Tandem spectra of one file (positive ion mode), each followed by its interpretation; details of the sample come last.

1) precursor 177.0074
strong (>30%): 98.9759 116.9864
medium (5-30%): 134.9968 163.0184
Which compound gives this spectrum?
Probably not a sample metabolite as such: calcium adduct ion, CaC4H9O5+. Elutes at 227 s.

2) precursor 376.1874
strong (>30%): 70.0660 [C4H8N+] 233.1290 [C13H17N2O2+]
medium (5-30%): 86.0971 [C5H12N+] 116.0712 [C5H10NO2+] 136.0762 [C8H10NO+] 261.1245 [C14H17N2O3+] 279.1340 [C14H19N2O4+ loss of C5H7NO] 376.1878 [C19H26N3O5+ precursor]
Identity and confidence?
[M+H]+ of C19H25N3O5; a weak lead is Pro-Tyr-Pro, O=C(NC(Cc1ccc(O)cc1)C(=O)N1CCCC1C(=O)O)C1CCCN1 or something close to it. Elutes at 240 s.
Possible structures for C19H25N3O5 [M+H]+ (probability): Pro-Tyr-Pro, O=C(NC(Cc1ccc(O)cc1)C(=O)N1CCCC1C(=O)O)C1CCCN1 (48%) | not listed (52%)

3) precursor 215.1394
strong (>30%): 86.0971 [C5H12N+] 141.0662 [C6H9N2O2+ loss of C4H10O] 141.1025 [C7H13N2O+ loss of C3H6O2] 169.1340 [C9H17N2O+ loss of CH2O2] 172.9930 197.1289 [C10H17N2O2+ loss of H2O] 215.1393 [C10H19N2O3+ precursor]
medium (5-30%): 85.0404 [C3H5N2O+] 101.0714 [C4H9N2O+] 113.0714 [C5H9N2O+] 130.9821 154.9820 157.0766 187.1446 [C9H19N2O2+ loss of CO]
Identity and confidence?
Composition C10H19N2O3+; not identified further. Possibly formed in the source. Elutes at 232 s.

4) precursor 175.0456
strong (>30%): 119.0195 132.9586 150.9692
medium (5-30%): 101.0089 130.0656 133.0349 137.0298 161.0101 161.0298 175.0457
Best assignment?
Likely inorganic or metal-containing ion. A better scan would help confirm this. Elutes at 245 s.

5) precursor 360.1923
strong (>30%): 70.0660 [C4H8N+] 263.1397 [C14H19N2O3+ loss of C5H7NO] 360.1923 [C19H26N3O4+ precursor]
medium (5-30%): 120.0812 [C8H10N+] 126.0553 [C6H8NO2+] 217.1344 [C13H17N2O+] 336.0963
Best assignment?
[M+H]+ of C19H25N3O4; a weak lead is Pro-Pro-Phe, O=C(O)C(Cc1ccccc1)NC(=O)C1CCCN1C(=O)C1CCCN1 or something close to it. Elutes at 180 s.
Possible structures for C19H25N3O4 [M+H]+ (probability): Pro-Pro-Phe, O=C(O)C(Cc1ccccc1)NC(=O)C1CCCN1C(=O)C1CCCN1 (35%) | Pro-Phe-Pro, O=C(NC(Cc1ccccc1)C(=O)N1CCCC1C(=O)O)C1CCCN1 (4%) | not listed (61%)

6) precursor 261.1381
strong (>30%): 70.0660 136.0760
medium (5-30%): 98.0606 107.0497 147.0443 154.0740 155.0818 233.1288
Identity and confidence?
Fragments with one fitting formula: 155.0818 C7H11N2O2+, 98.0606 C5H8NO+. Elutes at 226 s.

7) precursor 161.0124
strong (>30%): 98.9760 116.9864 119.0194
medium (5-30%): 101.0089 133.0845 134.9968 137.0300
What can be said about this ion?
Probably not a sample metabolite as such: magnesium adduct ion, MgC4H9O3S+. Elutes at 176 s.

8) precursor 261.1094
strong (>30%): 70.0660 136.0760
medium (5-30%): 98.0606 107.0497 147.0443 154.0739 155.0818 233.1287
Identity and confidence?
Fragments with one fitting formula: 155.0818 C7H11N2O2+, 107.0497 C7H7O+, 98.0606 C5H8NO+. Elutes at 215 s.

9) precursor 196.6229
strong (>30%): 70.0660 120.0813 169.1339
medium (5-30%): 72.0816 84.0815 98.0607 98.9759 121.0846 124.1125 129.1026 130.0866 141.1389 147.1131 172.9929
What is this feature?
No annotation. Elutes at 180 s.

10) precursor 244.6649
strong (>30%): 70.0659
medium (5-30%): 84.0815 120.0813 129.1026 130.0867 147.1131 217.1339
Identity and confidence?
Unknown. Elutes at 246 s.

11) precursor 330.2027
strong (>30%): 70.0660 [C4H8N+] 217.1187 [C9H17N2O4+]
medium (5-30%): 86.0971 [C5H12N+] 183.1496 [C10H19N2O+] 211.1449 [C11H19N2O2+] 233.1286 [C13H17N2O2+ loss of C2H11NO3] 330.2033 [C15H28N3O5+ precursor]
Best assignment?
[M+H]+ of C15H27N3O5; a weak lead is Ile-Pro-Thr, CCC(C)C(N)C(=O)N1CCCC1C(=O)NC(C(=O)O)C(C)O or something close to it. Class: Carboxylic acids and derivatives. Elutes at 226 s.
Possible structures for C15H27N3O5 [M+H]+ (probability): Ile-Pro-Thr, CCC(C)C(N)C(=O)N1CCCC1C(=O)NC(C(=O)O)C(C)O (61%) | Leu-Pro-Thr, CC(C)CC(N)C(=O)N1CCCC1C(=O)NC(C(=O)O)C(C)O (12%) | not listed (27%)

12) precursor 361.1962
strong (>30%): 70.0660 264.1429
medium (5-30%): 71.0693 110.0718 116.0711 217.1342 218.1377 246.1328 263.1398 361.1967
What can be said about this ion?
Ion formula probably C19H26N3O4+. The selected precursor is its M+1 isotope peak. Elutes at 249 s.

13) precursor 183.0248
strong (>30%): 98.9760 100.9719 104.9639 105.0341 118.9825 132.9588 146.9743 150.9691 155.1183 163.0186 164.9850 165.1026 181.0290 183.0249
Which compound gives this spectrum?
Mass differences fit HF to 163.0186. Elutes at 226 s.

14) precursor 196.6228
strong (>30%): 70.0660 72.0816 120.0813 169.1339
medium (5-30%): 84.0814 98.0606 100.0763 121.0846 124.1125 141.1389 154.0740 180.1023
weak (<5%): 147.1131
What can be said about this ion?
No annotation. Elutes at 241 s.

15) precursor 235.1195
strong (>30%): 235.1195 [C11H15N4O2+ precursor]
medium (5-30%): 70.0660 [C4H8N+] 110.0719 [C5H8N3+]
weak (<5%): 57.0707 [C4H9+] 120.0814 [C8H10N+] 132.9587 161.0297 162.1029 [C9H12N3+ loss of C2H3NO2] 166.0615 [C7H8N3O2+ loss of C4H7N] 179.0406 179.1069 207.1133 207.1245 [C10H15N4O+ loss of CO] 217.1089 [C11H13N4O+ loss of H2O]
Which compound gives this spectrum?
[M+H]+ of C11H14N4O2; probably Cyclo(his-pro), O=C1C(Cc2cnc[nH]2)N=C(O)C2CCCN12 or a near isomer. Class: Carboxylic acids and derivatives. Elutes at 146 s.
Possible structures for C11H14N4O2 [M+H]+ (probability): Cyclo(his-pro), O=C1C(Cc2cnc[nH]2)N=C(O)C2CCCN12 (41%) | not listed (59%)

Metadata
Organism: Pseudomonas baetica
MS platform: Q Exactive
Preparation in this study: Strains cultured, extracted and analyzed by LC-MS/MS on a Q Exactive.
Sample metadata: strain: 04-6(1)
Data set: Tiny Earth JGI strains Batch 1
